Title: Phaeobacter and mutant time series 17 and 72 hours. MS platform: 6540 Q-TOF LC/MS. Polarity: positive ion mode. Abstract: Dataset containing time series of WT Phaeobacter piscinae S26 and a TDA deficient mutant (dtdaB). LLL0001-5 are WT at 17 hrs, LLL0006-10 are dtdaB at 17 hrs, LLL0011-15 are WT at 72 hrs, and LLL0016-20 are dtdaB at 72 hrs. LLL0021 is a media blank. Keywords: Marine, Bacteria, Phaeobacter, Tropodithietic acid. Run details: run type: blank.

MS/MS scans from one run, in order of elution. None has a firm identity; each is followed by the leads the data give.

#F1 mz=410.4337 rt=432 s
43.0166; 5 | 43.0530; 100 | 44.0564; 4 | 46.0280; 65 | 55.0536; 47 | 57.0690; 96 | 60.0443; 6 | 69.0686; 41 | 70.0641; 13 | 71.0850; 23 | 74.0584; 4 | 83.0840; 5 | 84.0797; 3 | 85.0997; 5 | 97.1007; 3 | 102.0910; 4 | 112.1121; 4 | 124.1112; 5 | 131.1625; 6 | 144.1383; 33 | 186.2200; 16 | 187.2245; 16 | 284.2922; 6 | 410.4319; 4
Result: Likely formula C27H55NO ([M+H]+, ion C27H56NO+). Likely class: Fatty Acyls.
Peak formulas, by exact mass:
  410.4319 = C27H56NO+ (precursor)
  144.1383 = C8H18NO+
  124.1112 = C8H14N+
  71.0850 = C5H11+
  70.0641 = C4H8N+
  60.0443 = C2H6NO+
  57.0690 = C4H9+
  55.0536 = C4H7+
  46.0280 = CH4NO+

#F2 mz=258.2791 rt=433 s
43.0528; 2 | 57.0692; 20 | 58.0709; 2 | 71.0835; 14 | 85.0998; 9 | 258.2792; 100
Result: The ion is C16H36NO+. A better scan would help confirm this.

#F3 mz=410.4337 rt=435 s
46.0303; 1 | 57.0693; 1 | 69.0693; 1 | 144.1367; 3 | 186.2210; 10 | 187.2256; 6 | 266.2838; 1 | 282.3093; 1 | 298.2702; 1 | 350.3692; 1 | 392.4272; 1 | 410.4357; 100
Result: Tentative composition C27H56NO+.
Peak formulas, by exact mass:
  410.4357 = C27H56NO+ (precursor)
  392.4272 = C27H54N+ (H2O lost)
  266.2838 = C18H36N+
  186.2210 = C12H28N+
  69.0693 = C5H9+
  57.0693 = C4H9+
Ranked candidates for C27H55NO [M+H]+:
  N-dodecyl-2-methyltetradecanamide, CCCCCCCCCCCCNC(=O)C(C)CCCCCCCCCCCC (6%)
  N,N-dihexylpentadecanamide, CCCCCCCCCCCCCCC(=O)N(CCCCCC)CCCCCC (4%)
  something else (90%)

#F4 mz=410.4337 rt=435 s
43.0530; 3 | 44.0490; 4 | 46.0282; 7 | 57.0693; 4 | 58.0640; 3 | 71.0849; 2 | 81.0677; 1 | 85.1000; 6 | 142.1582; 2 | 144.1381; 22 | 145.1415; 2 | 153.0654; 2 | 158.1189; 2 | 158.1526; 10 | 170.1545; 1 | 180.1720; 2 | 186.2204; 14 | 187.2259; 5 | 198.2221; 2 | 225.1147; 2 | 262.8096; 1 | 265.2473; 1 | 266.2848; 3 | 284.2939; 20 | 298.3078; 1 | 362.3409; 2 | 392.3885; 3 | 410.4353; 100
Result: [M+H]+ of C27H55NO; a weak lead is N-octadecylnonanamide, CCCCCCCCCCCCCCCCCCNC(=O)CCCCCCCC or something close to it.
Peak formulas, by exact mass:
  410.4353 = C27H56NO+ (precursor)
  284.2939 = C18H38NO+
  266.2848 = C18H36N+
  198.2221 = C13H28N+
  186.2204 = C12H28N+
  170.1545 = C10H20NO+
  144.1381 = C8H18NO+
  142.1582 = C9H20N+
  85.1000 = C6H13+
  71.0849 = C5H11+
  58.0640 = C3H8N+
  57.0693 = C4H9+
  46.0282 = CH4NO+
  44.0490 = C2H6N+

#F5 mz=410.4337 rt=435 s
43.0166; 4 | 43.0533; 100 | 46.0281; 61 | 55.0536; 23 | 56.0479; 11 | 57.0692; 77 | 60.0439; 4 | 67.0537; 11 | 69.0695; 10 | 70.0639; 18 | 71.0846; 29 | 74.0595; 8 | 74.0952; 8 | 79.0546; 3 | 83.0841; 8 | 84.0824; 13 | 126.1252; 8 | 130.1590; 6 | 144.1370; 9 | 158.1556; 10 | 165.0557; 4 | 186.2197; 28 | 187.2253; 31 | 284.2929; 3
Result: Likely formula C27H55NO ([M+H]+, ion C27H56NO+).
Peak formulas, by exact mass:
  144.1370 = C8H18NO+
  130.1590 = C8H20N+
  74.0952 = C4H12N+
  74.0595 = C3H8NO+
  71.0846 = C5H11+
  70.0639 = C4H8N+
  69.0695 = C5H9+
  67.0537 = C5H7+
  57.0692 = C4H9+
  55.0536 = C4H7+
  46.0281 = CH4NO+
  43.0533 = C3H7+

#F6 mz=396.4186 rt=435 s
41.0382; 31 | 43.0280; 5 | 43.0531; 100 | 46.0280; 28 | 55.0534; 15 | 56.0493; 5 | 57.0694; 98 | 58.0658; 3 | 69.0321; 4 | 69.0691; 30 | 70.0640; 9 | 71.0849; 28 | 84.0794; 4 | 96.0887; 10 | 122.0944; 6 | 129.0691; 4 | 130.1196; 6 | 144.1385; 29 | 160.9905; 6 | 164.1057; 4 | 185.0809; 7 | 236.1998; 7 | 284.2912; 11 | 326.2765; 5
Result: Likely formula C26H53NO ([M+H]+, ion C26H54NO+).
Peak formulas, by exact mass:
  144.1385 = C8H18NO+
  71.0849 = C5H11+
  70.0640 = C4H8N+
  69.0691 = C5H9+
  57.0694 = C4H9+
  56.0493 = C3H6N+
  55.0534 = C4H7+
  46.0280 = CH4NO+
  43.0531 = C3H7+
  41.0382 = C3H5+

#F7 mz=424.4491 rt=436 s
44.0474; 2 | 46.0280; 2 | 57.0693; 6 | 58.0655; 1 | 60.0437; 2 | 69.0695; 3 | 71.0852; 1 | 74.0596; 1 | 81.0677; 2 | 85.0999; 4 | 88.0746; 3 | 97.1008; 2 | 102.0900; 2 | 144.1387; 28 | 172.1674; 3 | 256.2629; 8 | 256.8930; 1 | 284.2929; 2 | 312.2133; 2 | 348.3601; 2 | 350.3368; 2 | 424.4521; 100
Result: Likely formula C28H57NO ([M+H]+, ion C28H58NO+).
Peak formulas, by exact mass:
  424.4521 = C28H58NO+ (precursor)
  284.2929 = C18H38NO+
  256.2629 = C16H34NO+
  144.1387 = C8H18NO+
  97.1008 = C7H13+
  88.0746 = C4H10NO+
  74.0596 = C3H8NO+
  71.0852 = C5H11+
  69.0695 = C5H9+
  60.0437 = C2H6NO+
  58.0655 = C3H8N+
  57.0693 = C4H9+
  46.0280 = CH4NO+
Ranked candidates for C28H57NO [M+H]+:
  N-dodecylhexadecanamide, CCCCCCCCCCCCCCCC(=O)NCCCCCCCCCCCC (48%)
  something else (52%)

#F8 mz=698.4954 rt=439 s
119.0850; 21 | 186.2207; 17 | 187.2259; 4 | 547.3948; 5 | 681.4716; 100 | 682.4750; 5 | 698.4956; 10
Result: Tentative composition C42H68NO7+.
Peak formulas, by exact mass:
  698.4956 = C42H68NO7+ (precursor)
  681.4716 = C42H65O7+ (NH3 lost)
  547.3948 = C33H55O6+
  186.2207 = C12H28N+
  119.0850 = C9H11+
Ranked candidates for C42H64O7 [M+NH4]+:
  CCCCCCCCCCCCCCCCCC(=O)OCC(O)C1OC(c2ccc(C)c(C)c2)OC2COC(c3ccc(C)c(C)c3)OC21 (14%)
  something else (86%)
